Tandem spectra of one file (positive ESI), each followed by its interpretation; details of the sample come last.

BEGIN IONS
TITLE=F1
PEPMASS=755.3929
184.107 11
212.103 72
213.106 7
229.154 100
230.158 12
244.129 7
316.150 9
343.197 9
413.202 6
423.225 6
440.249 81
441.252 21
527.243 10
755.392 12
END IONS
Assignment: C33H55N8O12+; most likely C33H54N8O12 as [M+H]+. No structure assigned. Retention time: 3.8 min.
Peaks: 755.392 precursor | 229.154 C11H21N2O3+ | 212.103 C9H14N3O3+ | 184.107 C8H14N3O2+

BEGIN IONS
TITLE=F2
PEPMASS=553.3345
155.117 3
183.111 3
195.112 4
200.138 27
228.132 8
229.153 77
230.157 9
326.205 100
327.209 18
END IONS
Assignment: [M+H]+ of C26H44N6O7; a weak lead is CCC(C)C(NC(=O)C(N)CC(N)=O)C(=O)N1CCCC1C(=O)N1CCCC1C(=O)NC(CC(C)C)C(=O)O or something close to it. Likely class: Polypeptides. Retention time: 3.8 min.
Candidates for C26H44N6O7 [M+H]+, with the chance of each: CCC(C)C(NC(=O)C(N)CC(N)=O)C(=O)N1CCCC1C(=O)N1CCCC1C(=O)NC(CC(C)C)C(=O)O: 30% | CCC(C)C(NC(=O)C1CCCN1C(=O)C1CCCN1C(=O)C(NC(=O)C(N)CC(N)=O)C(C)CC)C(=O)O (in silico): 10% | not listed: 60%
Peaks: 326.205 C16H28N3O4+ | 229.153 C11H21N2O3+ | 228.132 C10H18N3O3+ | 200.138 C9H18N3O2+ | 195.112 C10H15N2O2+

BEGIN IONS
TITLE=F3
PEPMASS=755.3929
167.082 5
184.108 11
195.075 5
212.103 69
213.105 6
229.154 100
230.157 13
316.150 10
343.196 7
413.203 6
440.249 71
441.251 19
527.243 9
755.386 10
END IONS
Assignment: C33H55N8O12+; most likely C33H54N8O12 as [M+H]+. No structure assigned. Retention time: 3.8 min.
Peaks: 755.386 precursor | 229.154 C11H21N2O3+ | 212.103 C9H14N3O3+ | 195.075 C9H11N2O3+ | 167.082 C8H11N2O2+

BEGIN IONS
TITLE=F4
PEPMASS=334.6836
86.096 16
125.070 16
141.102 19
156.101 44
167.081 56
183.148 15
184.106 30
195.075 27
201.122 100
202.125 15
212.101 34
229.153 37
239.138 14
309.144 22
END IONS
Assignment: By mass alone: 86.096 C5H12N+. Possible markers: 86.096 (leucine or isoleucine immonium). No formula scored well. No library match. Retention time: 3.8 min.

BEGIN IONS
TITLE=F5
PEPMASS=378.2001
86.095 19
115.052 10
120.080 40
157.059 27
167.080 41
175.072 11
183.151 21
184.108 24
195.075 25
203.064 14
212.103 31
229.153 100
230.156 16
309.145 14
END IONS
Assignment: Likely magnesium adduct ion: MgC18H30N2O5+. Retention time: 3.9 min.

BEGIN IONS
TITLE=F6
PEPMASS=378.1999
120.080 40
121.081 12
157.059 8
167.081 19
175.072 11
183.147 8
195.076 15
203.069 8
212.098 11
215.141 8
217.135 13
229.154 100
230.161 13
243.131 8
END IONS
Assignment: Tentative composition C19H28N3O5+. Retention time: 3.9 min.
Peaks: 243.131 C11H19N2O4+ loss of C8H9NO | 229.154 C11H21N2O3+ loss of C8H7NO2 | 215.141 C15H19O+ loss of C4H9N3O4 | 203.069 C12H11O3+ loss of C7H17N3O2 | 195.076 C9H11N2O3+ loss of C10H17NO2 | 175.072 C6H11N2O4+ | 167.081 C8H11N2O2+ | 157.059 C6H9N2O3+ | 120.080 C8H10N+

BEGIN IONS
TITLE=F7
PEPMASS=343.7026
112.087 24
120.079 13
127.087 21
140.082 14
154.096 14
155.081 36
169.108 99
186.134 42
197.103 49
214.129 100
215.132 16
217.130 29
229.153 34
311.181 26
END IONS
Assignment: No formula scored well. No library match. Retention time: 3.9 min.

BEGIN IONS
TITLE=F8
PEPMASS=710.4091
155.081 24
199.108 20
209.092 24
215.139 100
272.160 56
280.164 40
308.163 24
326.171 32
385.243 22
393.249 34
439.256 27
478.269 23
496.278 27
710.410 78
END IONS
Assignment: [M+H]+ of C33H55N7O10; a weak lead is CC(C)CC(NC(=O)C(NC(=O)C1CCCN1C(=O)C(N)CCC(=O)O)C(C)C)C(=O)NCC(=O)N1CCCC1C(=O)NC(C(=O)O)C(C)C or something close to it. Retention time: 3.9 min.
Candidates for C33H55N7O10 [M+H]+, with the chance of each: CC(C)CC(NC(=O)C(NC(=O)C1CCCN1C(=O)C(N)CCC(=O)O)C(C)C)C(=O)NCC(=O)N1CCCC1C(=O)NC(C(=O)O)C(C)C: 66% | not listed: 34%
Peaks: 710.410 precursor | 280.164 C14H22N3O3+ | 215.139 C10H19N2O3+ | 209.092 C10H13N2O3+ | 199.108 C9H15N2O3+ | 155.081 C7H11N2O2+

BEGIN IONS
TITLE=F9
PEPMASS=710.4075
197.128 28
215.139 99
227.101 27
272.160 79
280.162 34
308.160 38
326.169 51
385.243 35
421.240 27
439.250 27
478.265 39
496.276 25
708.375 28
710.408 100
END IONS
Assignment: [M+H]+ of C33H55N7O10; a weak lead is CC(C)CC(NC(=O)C(NC(=O)C1CCCN1C(=O)C(N)CCC(=O)O)C(C)C)C(=O)NCC(=O)N1CCCC1C(=O)NC(C(=O)O)C(C)C or something close to it. Likely class: Polypeptides. Retention time: 4.0 min.
Candidates for C33H55N7O10 [M+H]+, with the chance of each: CC(C)CC(NC(=O)C(NC(=O)C1CCCN1C(=O)C(N)CCC(=O)O)C(C)C)C(=O)NCC(=O)N1CCCC1C(=O)NC(C(=O)O)C(C)C: 63% | not listed: 37%
Peaks: 710.408 precursor | 496.276 C23H38N5O7+ | 215.139 C10H19N2O3+ | 197.128 C10H17N2O2+

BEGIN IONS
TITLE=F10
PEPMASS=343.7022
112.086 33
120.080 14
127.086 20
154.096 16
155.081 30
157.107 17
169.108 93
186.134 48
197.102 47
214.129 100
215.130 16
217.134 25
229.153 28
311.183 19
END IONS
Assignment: By mass alone: 120.080 C8H10N+. No formula scored well. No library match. Retention time: 4.0 min.

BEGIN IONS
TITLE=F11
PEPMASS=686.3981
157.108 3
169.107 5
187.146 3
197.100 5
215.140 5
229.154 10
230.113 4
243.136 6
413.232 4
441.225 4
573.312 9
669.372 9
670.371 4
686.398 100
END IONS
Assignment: [M+H]+ of C33H51N9O7; a weak lead is CCC(C)C(NC(=O)C1CCCN1C(=O)C(Cc1ccccc1)NC(=O)C1CCCN1C(=O)CNC(=O)C(N)CCCNC(=N)N)C(=O)O or something close to it. Likely class: Polypeptides. This scan alone may not settle the call. Retention time: 4.0 min.
Candidates for C33H51N9O7 [M+H]+, with the chance of each: CCC(C)C(NC(=O)C1CCCN1C(=O)C(Cc1ccccc1)NC(=O)C1CCCN1C(=O)CNC(=O)C(N)CCCNC(=N)N)C(=O)O: 66% | not listed: 34%
Peaks: 686.398 precursor | 669.372 C33H49N8O7+ loss of NH3 | 229.154 C11H21N2O3+ | 215.140 C10H19N2O3+ | 197.100 C7H17O6+ | 187.146 C14H19+ | 169.107 C7H13N4O+ | 157.108 C6H13N4O+

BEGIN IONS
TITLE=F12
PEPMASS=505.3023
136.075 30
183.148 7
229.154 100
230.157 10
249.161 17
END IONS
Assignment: [M+H]+ of C26H40N4O6; a weak lead is CCC(C)C(NC(=O)C1CCCN1C(=O)C(NC(=O)C(N)Cc1ccc(O)cc1)C(C)CC)C(=O)O or something close to it. Likely class: Polypeptides. Retention time: 4.0 min.
Candidates for C26H40N4O6 [M+H]+, with the chance of each: CCC(C)C(NC(=O)C1CCCN1C(=O)C(NC(=O)C(N)Cc1ccc(O)cc1)C(C)CC)C(=O)O: 38% | CCC(C)C(NC(=O)C1CCCN1C(=O)C(CC(C)C)NC(=O)C(N)Cc1ccc(O)cc1)C(=O)O (in silico): 3% | CCC(C)C(NC(=O)C(N)Cc1ccc(O)cc1)C(=O)N1CCCC1C(=O)NC(CC(C)C)C(=O)O (in silico): 3% | not listed: 56%
Peaks: 249.161 C19H21+ | 229.154 C11H21N2O3+ | 183.148 C10H19N2O+ | 136.075 C8H10NO+

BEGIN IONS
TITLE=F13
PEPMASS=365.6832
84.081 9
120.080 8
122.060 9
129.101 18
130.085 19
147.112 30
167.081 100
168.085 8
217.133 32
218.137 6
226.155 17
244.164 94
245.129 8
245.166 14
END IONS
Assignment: By mass alone: 120.080 C8H10N+, 84.081 C5H10N+. No formula scored well. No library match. Retention time: 4.0 min.

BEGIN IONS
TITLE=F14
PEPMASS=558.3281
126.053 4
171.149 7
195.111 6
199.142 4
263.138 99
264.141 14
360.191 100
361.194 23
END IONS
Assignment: Likely CC(C)C(N)C(=O)NC(C(=O)N1CCCC1C(=O)N1CCCC1C(=O)NC(Cc1ccccc1)C(=O)O)C(C)C or a close isomer (C29H43N5O6, [M+H]+). Likely class: Polypeptides. Retention time: 4.1 min.
Candidates for C29H43N5O6 [M+H]+, with the chance of each: CC(C)C(N)C(=O)NC(C(=O)N1CCCC1C(=O)N1CCCC1C(=O)NC(Cc1ccccc1)C(=O)O)C(C)C: 79% | not listed: 21%
Peaks: 360.191 C19H26N3O4+ loss of C10H18N2O2 | 263.138 C14H19N2O3+ | 195.111 C10H15N2O2+ | 171.149 C9H19N2O+

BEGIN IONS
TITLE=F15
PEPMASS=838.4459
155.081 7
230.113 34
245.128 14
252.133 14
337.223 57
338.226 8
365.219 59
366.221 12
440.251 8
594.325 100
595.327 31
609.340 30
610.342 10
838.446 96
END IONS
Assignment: [M+H]+ of C41H59N9O10; a weak lead is CCC(C)C(NC(=O)C1CCCN1C(=O)CNC(=O)C1CCCN1C(=O)C(Cc1ccccc1)NC(=O)C1CCCN1)C(=O)N1CCCC1C(=O)NC(CC(N)=O)C(=O)O or something close to it. Retention time: 4.1 min.
Candidates for C41H59N9O10 [M+H]+, with the chance of each: CCC(C)C(NC(=O)C1CCCN1C(=O)CNC(=O)C1CCCN1C(=O)C(Cc1ccccc1)NC(=O)C1CCCN1)C(=O)N1CCCC1C(=O)NC(CC(N)=O)C(=O)O: 52% | CC(C)CC(NC(=O)C1CCCN1C(=O)CNC(=O)C1CCCN1C(=O)C(Cc1ccccc1)NC(=O)C1CCCN1)C(=O)N1CCCC1C(=O)NC(CC(N)=O)C(=O)O (in silico): 5% | not listed: 43%
Peaks: 838.446 precursor | 252.133 C12H18N3O3+ | 245.128 C14H17N2O2+ | 155.081 C7H11N2O2+

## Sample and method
Source: Staphylococcus aureus
MS platform: impact
Study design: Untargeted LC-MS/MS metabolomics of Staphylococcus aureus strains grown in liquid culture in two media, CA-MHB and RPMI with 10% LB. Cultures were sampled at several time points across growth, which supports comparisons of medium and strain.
Medium: RPMI + 10% LB
Time: 1.5 h
Strain: LAC
Method: positive polarity, MS2
Title: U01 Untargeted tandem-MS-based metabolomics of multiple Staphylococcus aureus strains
